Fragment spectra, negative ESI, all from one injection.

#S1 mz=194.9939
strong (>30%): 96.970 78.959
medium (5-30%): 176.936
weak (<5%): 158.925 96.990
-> Likely inorganic or metal-containing ion. The spectrum may be mixed. Observed at 9.2 min. Energy setting: 57.

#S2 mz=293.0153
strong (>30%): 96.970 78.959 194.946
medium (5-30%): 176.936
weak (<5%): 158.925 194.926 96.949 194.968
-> Likely inorganic or metal-containing ion. Observed at 9.2 min. Energy setting: 57.

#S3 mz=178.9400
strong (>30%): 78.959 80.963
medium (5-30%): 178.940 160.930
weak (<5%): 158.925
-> Likely inorganic or metal-containing ion. Observed at 9.2 min. Energy setting: 57.

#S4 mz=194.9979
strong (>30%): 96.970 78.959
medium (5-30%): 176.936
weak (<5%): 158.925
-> Likely inorganic or metal-containing ion. The spectrum may be mixed. Observed at 9.2 min. Energy setting: 57.

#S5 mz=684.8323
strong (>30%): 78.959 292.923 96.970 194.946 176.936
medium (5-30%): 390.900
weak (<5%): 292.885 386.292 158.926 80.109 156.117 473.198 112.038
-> Likely inorganic or metal-containing ion. Observed at 9.2 min. Energy setting: 57.

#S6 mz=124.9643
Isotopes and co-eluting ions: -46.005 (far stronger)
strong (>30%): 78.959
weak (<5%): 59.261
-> Ion formula probably CH2O5P-. This ion alone may not settle the call. Observed at 9.2 min. Energy setting: 57.
Peak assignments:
78.959 O3P- (CH2O2 lost)

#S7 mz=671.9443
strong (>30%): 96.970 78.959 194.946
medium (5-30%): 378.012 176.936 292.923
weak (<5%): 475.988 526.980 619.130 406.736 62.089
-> Likely inorganic or metal-containing ion. Observed at 9.2 min. Energy setting: 57.

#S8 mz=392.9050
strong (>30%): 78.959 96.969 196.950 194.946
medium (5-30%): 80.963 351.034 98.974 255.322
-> Likely inorganic or metal-containing ion. Observed at 9.2 min. Energy setting: 57.

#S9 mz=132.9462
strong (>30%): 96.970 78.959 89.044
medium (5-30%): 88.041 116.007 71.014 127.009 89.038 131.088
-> Likely inorganic or metal-containing ion. Observed at 9.2 min. Energy setting: 57.

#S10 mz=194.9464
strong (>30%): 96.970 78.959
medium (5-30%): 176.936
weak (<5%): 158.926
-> Likely inorganic or metal-containing ion. Observed at 9.2 min. Energy setting: 57.

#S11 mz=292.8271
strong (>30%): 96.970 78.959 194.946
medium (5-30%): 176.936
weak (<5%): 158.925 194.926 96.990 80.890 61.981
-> Likely inorganic or metal-containing ion. The spectrum may be mixed. Observed at 9.2 min. Energy setting: 57.

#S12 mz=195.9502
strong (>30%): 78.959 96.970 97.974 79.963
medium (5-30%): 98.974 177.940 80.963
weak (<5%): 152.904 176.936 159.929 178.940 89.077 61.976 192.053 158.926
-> Likely inorganic or metal-containing ion. Observed at 9.2 min. Energy setting: 57.

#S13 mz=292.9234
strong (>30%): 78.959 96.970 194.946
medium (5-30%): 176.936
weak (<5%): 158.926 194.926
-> Likely inorganic or metal-containing ion. Observed at 9.2 min. Energy setting: 57.

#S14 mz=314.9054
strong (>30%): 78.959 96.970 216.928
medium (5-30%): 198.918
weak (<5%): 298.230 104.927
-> Likely inorganic or metal-containing ion. Observed at 9.2 min. Energy setting: 57.

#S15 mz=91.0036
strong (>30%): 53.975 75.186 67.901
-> Ion formula probably C2H3O4-. A better scan would help confirm this. Some main peaks are unassigned, so the spectrum may be mixed. Observed at 9.2 min. Energy setting: 57.

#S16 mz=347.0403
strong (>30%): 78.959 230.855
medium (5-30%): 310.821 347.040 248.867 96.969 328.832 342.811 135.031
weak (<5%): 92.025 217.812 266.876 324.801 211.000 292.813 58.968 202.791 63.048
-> Tentatively Inosine-5'-monophosphate, O=c1nc[nH]c2c1ncn2C1OC(COP(=O)(O)O)C(O)C1O (C10H13N4O8P, [M-H]-). Likely class: Purine nucleotides. The spectrum may be mixed. Observed at 9.2 min. Energy setting: 57.
Peak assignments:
78.959 O3P-
96.969 H2O4P-
135.031 C5H3N4O-
347.040 C10H12N4O8P- (precursor)
Possible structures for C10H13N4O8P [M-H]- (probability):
Inosine-5'-monophosphate, O=c1nc[nH]c2c1ncn2C1OC(COP(=O)(O)O)C(O)C1O 63%
O=P(O)(O)OCC1OC(Oc2ncnc3nc[nH]c23)C(O)C1O 3%
other 34%

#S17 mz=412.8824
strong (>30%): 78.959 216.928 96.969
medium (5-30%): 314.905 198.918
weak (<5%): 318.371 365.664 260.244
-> Likely inorganic or metal-containing ion. Observed at 9.2 min. Energy setting: 57.

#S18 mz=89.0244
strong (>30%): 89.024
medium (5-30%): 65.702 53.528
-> Composition C3H5O3-; not identified further. A better scan would help confirm this. Observed at 9.2 min. Energy setting: 57.

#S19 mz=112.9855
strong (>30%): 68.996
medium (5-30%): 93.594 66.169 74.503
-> Tentatively Trifluoroacetic acid, O=C(O)C(F)(F)F (C2HF3O2, [M-H]-). Likely class: Carboxylic acids and derivatives. A better scan would help confirm this. Observed at 9.2 min. Energy setting: 57.
Peak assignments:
68.996 CF3- (CO2 lost)
Possible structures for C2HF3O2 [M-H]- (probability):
Trifluoroacetic acid, O=C(O)C(F)(F)F 51%
2,2-difluoro-2-hydroxyacetyl fluoride, O=C(F)C(O)(F)F 9%
3,3,4-trifluorodioxetane, FC1OOC1(F)F 4%
other 36%

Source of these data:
Source: Homo sapiens; Rickettsia parkeri
Acquired on: Thermo Q Exactive HF hybrid Orbitrap
Preparation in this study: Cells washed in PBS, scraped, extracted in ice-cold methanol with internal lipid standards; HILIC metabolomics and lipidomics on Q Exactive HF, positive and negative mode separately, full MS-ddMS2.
Strain: A549
Time: 4 days
Treatment: Rickettsia parkeri infection
Material: A549 cells
Sample metadata: genotype: Rickettsia parkeri & human
Study: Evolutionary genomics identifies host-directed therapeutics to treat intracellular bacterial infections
